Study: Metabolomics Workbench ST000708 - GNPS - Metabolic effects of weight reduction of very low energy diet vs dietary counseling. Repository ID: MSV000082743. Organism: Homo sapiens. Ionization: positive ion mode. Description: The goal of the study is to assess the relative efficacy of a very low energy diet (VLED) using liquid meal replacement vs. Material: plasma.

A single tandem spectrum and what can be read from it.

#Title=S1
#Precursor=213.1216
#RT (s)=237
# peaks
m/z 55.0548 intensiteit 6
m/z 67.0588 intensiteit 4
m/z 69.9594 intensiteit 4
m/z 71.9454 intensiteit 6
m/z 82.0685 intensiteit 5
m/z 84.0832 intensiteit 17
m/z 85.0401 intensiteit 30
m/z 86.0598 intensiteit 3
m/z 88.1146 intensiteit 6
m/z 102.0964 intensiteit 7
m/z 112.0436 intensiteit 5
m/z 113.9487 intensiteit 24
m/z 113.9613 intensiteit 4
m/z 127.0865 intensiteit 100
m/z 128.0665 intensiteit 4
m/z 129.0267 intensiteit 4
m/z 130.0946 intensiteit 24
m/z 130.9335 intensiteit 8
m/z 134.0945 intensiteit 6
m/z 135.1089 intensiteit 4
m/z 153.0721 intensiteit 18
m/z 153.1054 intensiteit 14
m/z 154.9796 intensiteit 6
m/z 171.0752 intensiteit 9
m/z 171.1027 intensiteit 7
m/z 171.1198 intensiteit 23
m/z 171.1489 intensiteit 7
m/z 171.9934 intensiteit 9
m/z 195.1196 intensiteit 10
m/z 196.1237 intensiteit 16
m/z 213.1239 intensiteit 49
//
Low-mass fragments fit 171.0752 C7H11N2O3+, 127.0865 C6H11N2O+, 55.0548 C4H7+.
